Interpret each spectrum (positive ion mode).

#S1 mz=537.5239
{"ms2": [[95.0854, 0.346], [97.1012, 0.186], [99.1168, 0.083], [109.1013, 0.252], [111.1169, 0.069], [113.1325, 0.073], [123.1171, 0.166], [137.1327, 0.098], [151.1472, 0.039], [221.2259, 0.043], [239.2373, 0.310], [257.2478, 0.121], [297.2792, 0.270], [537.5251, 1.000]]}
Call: Formula candidates: C35H69O3+ 0.88. If right, neutral C35H68O3, [M+H]+. Assuming C35H69O3+: peaks explained: 297.2792 C19H37O2+, 257.2478 C16H33O2+, 239.2373 C16H31O+, 221.2259 C16H29+, 137.1327 C10H17+, 123.1171 C9H15+, 113.1325 C8H17+, 111.1169 C8H15+, 109.1013 C8H13+, 99.1168 C7H15+, 97.1012 C7H13+, 95.0854 C7H11+. Retention time: 24.4 min.

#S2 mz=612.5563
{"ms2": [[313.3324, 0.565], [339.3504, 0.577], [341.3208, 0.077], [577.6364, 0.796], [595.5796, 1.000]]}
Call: Best ion formula, uncertain: C37H74NO5+. Some main peaks are unassigned, so the spectrum may be mixed. Retention time: 23.7 min.

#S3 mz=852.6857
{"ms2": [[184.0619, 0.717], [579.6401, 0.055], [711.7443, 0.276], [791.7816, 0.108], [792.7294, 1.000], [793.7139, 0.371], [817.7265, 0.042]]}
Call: Best ion formula, uncertain: C50H95NO7P+. This scan alone may not settle the call. Retention time: 24.3 min.

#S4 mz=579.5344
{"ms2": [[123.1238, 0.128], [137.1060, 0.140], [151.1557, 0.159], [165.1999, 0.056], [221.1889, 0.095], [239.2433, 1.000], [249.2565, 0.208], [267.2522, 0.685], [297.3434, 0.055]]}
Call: The ion is C37H71O4+. This scan alone may not settle the call. Retention time: 24.6 min.

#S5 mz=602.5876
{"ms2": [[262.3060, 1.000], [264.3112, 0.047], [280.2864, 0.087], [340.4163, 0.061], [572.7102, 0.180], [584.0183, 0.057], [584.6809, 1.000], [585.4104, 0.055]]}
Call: The ion is C40H76NO2+. This scan alone may not settle the call. Some main peaks are unassigned, so the spectrum may be mixed. Retention time: 24.0 min.

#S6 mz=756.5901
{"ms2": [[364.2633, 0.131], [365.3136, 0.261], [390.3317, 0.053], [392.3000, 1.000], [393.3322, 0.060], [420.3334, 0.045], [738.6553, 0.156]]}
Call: Best ion formula, uncertain: C43H83NO7P+. Retention time: 23.7 min.

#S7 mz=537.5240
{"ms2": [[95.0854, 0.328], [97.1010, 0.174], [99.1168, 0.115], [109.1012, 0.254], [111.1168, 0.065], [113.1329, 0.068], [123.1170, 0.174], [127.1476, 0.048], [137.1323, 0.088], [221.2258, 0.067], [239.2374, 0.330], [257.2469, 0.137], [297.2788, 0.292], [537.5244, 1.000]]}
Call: Formula candidates: C35H69O3+ 0.87. If right, neutral C35H68O3, [M+H]+. Assuming C35H69O3+: peaks explained: 297.2788 C19H37O2+, 257.2469 C16H33O2+, 239.2374 C16H31O+, 221.2258 C16H29+, 137.1323 C10H17+, 127.1476 C9H19+, 123.1170 C9H15+, 113.1329 C8H17+, 111.1168 C8H15+, 109.1012 C8H13+, 99.1168 C7H15+, 97.1010 C7H13+, 95.0854 C7H11+. Retention time: 24.6 min.

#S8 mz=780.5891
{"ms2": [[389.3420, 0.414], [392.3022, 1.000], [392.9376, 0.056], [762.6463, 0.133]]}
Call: The ion is C45H83NO7P+. Retention time: 23.1 min.

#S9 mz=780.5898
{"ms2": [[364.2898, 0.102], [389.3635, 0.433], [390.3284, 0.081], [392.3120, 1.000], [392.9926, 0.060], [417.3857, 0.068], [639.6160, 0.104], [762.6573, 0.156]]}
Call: Best ion formula, uncertain: C45H83NO7P+. Retention time: 23.0 min.

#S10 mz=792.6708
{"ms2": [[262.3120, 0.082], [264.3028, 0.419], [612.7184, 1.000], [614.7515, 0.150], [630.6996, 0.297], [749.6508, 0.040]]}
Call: The ion is C48H90NO7+. This scan alone may not settle the call. Some main peaks are unassigned, so the spectrum may be mixed. Retention time: 23.9 min.

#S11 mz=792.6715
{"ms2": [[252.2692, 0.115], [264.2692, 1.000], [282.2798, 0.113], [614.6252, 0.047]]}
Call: Probably HexCer 42:2;O2, C48H91NO8, as [M+H-H2O]+. Retention time: 23.8 min.
Fragment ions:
m/z 252.2692 C17H34N+
m/z 264.2692 C18H34N+
m/z 282.2798 C18H36NO+
m/z 614.6252 C42H80NO+

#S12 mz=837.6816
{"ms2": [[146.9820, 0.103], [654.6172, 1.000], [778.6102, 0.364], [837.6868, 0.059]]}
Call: Probably SM 42:1;O2, C47H95N2O6P, as [M+Na]+. Retention time: 24.7 min.
Fragment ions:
m/z 146.9820 C2H5NaO4P+
m/z 778.6102 C44H86NNaO6P+ (loss of C3H9N)
m/z 837.6868 C47H95N2NaO6P+ precursor

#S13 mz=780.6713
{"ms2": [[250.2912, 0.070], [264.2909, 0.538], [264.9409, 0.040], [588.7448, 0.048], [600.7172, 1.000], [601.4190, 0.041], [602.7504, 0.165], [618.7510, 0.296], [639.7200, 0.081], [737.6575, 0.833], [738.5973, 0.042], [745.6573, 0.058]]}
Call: The ion is C47H90NO7+. This scan alone may not settle the call. Some main peaks are unassigned, so the spectrum may be mixed. Retention time: 24.4 min.

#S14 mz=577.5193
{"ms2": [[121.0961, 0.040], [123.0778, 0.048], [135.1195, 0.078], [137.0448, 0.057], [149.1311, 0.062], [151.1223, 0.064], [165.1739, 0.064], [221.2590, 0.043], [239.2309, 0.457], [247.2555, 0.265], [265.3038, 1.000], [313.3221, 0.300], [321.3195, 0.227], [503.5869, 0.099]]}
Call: Best ion formula, uncertain: C37H69O4+. Some main peaks are unassigned, so the spectrum may be mixed. Retention time: 23.5 min.

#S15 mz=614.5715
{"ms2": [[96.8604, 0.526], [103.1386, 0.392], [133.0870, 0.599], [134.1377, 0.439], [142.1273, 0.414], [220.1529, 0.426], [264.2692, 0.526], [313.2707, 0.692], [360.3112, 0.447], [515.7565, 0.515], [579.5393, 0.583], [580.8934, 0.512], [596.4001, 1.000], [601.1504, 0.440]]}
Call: Best ion formula, uncertain: C37H76NO5+. Retention time: 24.5 min.

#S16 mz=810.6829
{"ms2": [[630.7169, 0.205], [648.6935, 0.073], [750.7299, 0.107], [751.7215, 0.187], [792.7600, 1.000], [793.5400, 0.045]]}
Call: The ion is C48H92NO8+. This scan alone may not settle the call. Some main peaks are unassigned, so the spectrum may be mixed. Retention time: 23.8 min.

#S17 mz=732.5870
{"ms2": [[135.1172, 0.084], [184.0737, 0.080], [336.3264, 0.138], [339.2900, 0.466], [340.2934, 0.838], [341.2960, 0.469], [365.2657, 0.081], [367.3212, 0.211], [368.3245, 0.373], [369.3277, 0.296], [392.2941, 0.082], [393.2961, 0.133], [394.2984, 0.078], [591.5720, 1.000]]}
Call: Best ion formula, uncertain: C41H83NO7P+. Retention time: 23.4 min.
Fragment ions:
m/z 135.1172 C10H15+
m/z 184.0737 C5H15NO4P+
m/z 336.3264 C22H42NO+
m/z 339.2900 C21H39O3+
m/z 367.3212 C23H43O3+
m/z 591.5720 C39H75O3+

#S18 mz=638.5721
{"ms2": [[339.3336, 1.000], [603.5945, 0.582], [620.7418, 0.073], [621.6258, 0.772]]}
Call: Reads as inorganic or metal-containing ion. Retention time: 23.7 min.

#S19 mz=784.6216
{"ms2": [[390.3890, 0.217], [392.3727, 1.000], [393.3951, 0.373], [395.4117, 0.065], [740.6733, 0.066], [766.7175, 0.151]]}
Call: The ion is C45H87NO7P+. This scan alone may not settle the call. Some main peaks are unassigned, so the spectrum may be mixed. Retention time: 24.4 min.

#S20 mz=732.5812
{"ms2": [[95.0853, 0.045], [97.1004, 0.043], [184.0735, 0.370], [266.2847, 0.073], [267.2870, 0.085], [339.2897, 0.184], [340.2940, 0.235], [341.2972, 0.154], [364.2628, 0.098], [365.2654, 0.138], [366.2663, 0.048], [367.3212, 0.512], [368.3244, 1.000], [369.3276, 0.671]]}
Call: Best ion formula, uncertain: C41H81NO7P+. What was isolated is the M+2 isotope of that ion. Retention time: 23.3 min.

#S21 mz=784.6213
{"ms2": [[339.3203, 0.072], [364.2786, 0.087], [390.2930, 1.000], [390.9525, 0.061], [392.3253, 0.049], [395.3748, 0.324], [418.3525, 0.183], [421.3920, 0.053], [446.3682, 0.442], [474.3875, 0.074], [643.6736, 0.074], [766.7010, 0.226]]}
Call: [M+H]+ of PE O-40:3, C45H86NO7P. This scan alone may not settle the call. Retention time: 24.2 min.

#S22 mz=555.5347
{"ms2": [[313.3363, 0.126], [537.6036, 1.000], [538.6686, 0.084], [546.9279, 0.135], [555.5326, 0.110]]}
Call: Reads as inorganic or metal-containing ion. Retention time: 24.5 min.

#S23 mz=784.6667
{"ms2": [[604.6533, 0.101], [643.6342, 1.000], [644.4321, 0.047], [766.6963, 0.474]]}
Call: Best ion formula, uncertain: C46H90NO8+. This scan alone may not settle the call. Retention time: 24.0 min.

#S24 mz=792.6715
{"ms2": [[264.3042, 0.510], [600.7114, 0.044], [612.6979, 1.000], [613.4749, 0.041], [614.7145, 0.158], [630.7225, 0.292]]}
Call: The ion is C48H90NO7+. This scan alone may not settle the call. Some main peaks are unassigned, so the spectrum may be mixed. Retention time: 23.8 min.

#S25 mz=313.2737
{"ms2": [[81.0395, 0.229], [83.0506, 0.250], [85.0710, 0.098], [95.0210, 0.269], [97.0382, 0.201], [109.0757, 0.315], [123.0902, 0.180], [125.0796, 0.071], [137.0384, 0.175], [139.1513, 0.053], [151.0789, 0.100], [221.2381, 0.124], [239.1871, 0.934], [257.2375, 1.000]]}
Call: The ion is C19H37O3+. This scan alone may not settle the call. Some main peaks are unassigned, so the spectrum may be mixed. Retention time: 24.6 min.

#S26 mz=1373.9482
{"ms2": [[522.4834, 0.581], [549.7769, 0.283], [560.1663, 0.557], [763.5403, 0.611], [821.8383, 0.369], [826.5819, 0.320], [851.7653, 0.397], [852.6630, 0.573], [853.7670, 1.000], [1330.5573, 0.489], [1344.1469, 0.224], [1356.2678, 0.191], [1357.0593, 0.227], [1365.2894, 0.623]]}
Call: Best ion formula, uncertain: C75H139O17P2+. Another ion of the same compound would help confirm this. Retention time: 24.7 min.

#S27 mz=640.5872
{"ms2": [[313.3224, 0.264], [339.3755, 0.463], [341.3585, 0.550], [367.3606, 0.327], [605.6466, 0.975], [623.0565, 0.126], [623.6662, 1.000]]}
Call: Best ion formula, uncertain: C39H78NO5+. Some main peaks are unassigned, so the spectrum may be mixed. Retention time: 24.5 min.

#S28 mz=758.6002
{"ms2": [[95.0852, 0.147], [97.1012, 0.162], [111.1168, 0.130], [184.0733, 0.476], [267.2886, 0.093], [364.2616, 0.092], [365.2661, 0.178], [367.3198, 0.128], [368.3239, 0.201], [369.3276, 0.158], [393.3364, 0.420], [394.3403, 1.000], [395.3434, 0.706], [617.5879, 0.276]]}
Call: Fragments with one fitting formula: 111.1168 C8H15+, 97.1012 C7H13+, 95.0852 C7H11+. Retention time: 23.5 min.

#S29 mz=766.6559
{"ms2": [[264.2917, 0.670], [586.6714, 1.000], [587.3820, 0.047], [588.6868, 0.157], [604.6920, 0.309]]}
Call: The ion is C46H88NO7+. This scan alone may not settle the call. Some main peaks are unassigned, so the spectrum may be mixed. Retention time: 23.8 min.

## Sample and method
Organism: Homo sapiens
Acquired on: LTQ Orbitrap Velos
Strain: HEK293T cell line
Genotype: empty vector control
Method: positive ion mode lipidomics, LC-MS/MS
Material: cultured cells (lipid extract)
Dataset: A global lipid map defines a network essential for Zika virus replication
